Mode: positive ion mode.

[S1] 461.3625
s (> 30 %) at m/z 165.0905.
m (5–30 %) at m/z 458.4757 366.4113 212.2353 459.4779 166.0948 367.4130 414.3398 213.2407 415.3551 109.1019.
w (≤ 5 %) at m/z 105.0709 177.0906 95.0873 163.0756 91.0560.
[M+H]+ of C29H48O4; a weak lead is 13'-carboxy-alpha-tocopherol, Cc1c(C)c2c(c(C)c1O)CCC(C)(CCCC(C)CCCC(C)CCCC(C)C(=O)O)O2 or something close to it. Class: Prenol lipids. Observed at 434 s.
Candidates for C29H48O4 [M+H]+, with the chance of each: 0.57 13'-carboxy-alpha-tocopherol, Cc1c(C)c2c(c(C)c1O)CCC(C)(CCCC(C)CCCC(C)CCCC(C)C(=O)O)O2 | 0.43 other
Annotated peaks: 105.0709 = C8H9+ | 109.1019 = C8H13+ | 163.0756 = C10H11O2+ | 165.0905 = C10H13O2+ | 177.0906 = C11H13O2+

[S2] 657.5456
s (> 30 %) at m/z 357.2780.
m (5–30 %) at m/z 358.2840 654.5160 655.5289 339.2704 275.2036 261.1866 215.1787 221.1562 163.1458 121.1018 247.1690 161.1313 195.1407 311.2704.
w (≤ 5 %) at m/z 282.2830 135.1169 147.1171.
Best ion formula, uncertain: C42H73O5+. This ion alone may not settle the call. Observed at 390 s.
Annotated peaks: 121.1018 = C9H13+ | 135.1169 = C10H15+ | 147.1171 = C11H15+ | 215.1787 = C16H23+ | 247.1690 = C16H23O2+ | 357.2780 = C24H37O2+

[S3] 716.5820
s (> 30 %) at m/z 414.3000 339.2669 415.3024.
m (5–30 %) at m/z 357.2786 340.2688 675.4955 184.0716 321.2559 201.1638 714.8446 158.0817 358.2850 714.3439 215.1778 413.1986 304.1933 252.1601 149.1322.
C44H78NO6+; most likely C44H77NO6 as [M+H]+. No structure assigned. Class: Steroids and steroid derivatives. Observed at 423 s.
Candidates for C44H77NO6 [M+H]+, with the chance of each: 0.48 CCCCCCCCCCCCCCCCCC(=O)OC1CCC2(C)C(CCC3C2CC(O)C2(C)C(C(C)CCC(=O)NCC(=O)O)CCC32)C1 | 0.52 other
Annotated peaks: 149.1322 = C11H17+ | 158.0817 = C7H12NO3+ | 201.1638 = C15H21+ | 252.1601 = C14H22NO3+ | 357.2786 = C24H37O2+ | 414.3000 = C26H40NO3+

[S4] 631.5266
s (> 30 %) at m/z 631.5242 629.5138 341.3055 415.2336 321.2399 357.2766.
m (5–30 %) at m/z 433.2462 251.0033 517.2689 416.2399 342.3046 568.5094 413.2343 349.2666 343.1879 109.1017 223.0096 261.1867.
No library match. No formula scored well. Observed at 430 s.

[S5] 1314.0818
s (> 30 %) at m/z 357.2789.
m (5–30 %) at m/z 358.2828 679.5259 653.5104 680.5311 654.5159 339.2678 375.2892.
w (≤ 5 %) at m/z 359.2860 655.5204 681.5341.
[2M+H]+ of C42H72O5; a weak lead is CCCCCCCCC=CCCCCCCCC(=O)OC1CCC2(C)C(CCC3C2CC(O)C2(C)C(C(C)CCC(=O)O)CCC32)C1 or something close to it. Class: Steroids and steroid derivatives. This ion alone may not settle the call. Observed at 415 s.
Annotated peaks: 339.2678 = C24H35O+ | 357.2789 = C24H37O2+ | 375.2892 = C24H39O3+

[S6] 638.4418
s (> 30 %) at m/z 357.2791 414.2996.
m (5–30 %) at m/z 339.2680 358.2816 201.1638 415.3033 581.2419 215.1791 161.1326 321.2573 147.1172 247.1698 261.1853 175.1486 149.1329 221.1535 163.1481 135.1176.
C39H60NO6+; most likely C39H59NO6 as [M+H]+. No structure assigned. A better scan would help confirm this. Observed at 408 s.
Annotated peaks: 135.1176 = C10H15+ | 147.1172 = C11H15+ | 149.1329 = C11H17+ | 161.1326 = C12H17+ | 163.1481 = C12H19+ | 175.1486 = C13H19+ | 201.1638 = C15H21+ | 215.1791 = C16H23+ | 221.1535 = C14H21O2+ | 247.1698 = C16H23O2+ | 261.1853 = C17H25O2+ | 321.2573 = C24H33+ | 339.2680 = C24H35O+ | 357.2791 = C24H37O2+ | 414.2996 = C26H40NO3+

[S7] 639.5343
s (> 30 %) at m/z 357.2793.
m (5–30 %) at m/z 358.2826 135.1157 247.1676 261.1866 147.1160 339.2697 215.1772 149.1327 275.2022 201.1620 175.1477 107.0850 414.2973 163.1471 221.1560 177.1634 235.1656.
Best ion formula, uncertain: C42H71O4+. This ion alone may not settle the call. Observed at 389 s.
Annotated peaks: 107.0850 = C8H11+ | 147.1160 = C11H15+ | 149.1327 = C11H17+ | 163.1471 = C12H19+ | 175.1477 = C13H19+ | 177.1634 = C13H21+ | 357.2793 = C24H37O2+

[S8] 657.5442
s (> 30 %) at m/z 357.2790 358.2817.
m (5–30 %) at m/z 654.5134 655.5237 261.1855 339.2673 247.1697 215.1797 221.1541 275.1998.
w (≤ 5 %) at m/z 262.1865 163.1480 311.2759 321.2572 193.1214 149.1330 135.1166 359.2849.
Likely CCCCCCCCC=CCCCCCCCC(=O)OC1CCC2(C)C(CCC3C2CC(O)C2(C)C(C(C)CCC(=O)O)CCC32)C1 or a close isomer (C42H72O5, [M+H]+). Class: Steroids and steroid derivatives. Observed at 416 s.
Candidates for C42H72O5 [M+H]+, with the chance of each: 0.24 CCCCCCCCC=CCCCCCCCC(=O)OC1CCC2(C)C(CCC3C2CC(O)C2(C)C(C(C)CCC(=O)O)CCC32)C1 | 0.06 CCCCCCCCC=CCCCCCCCC(=O)OC1CCC2(C)C(C1)CC(O)C1C2CCC2(C)C(C(C)CCC(=O)O)CCC12 (in silico) | 0.06 CCCCCCCCC=CCCCCCCCC(=O)OC1CC2CC(O)CCC2(C)C2CCC3(C)C(C(C)CCC(=O)O)CCC3C12 | 0.64 other
Annotated peaks: 163.1480 = C12H19+ | 193.1214 = C12H17O2+ | 215.1797 = C16H23+ | 221.1541 = C14H21O2+ | 247.1697 = C16H23O2+ | 261.1855 = C17H25O2+ | 275.1998 = C18H27O2+ | 321.2572 = C24H33+ | 339.2673 = C24H35O+ | 357.2790 = C24H37O2+
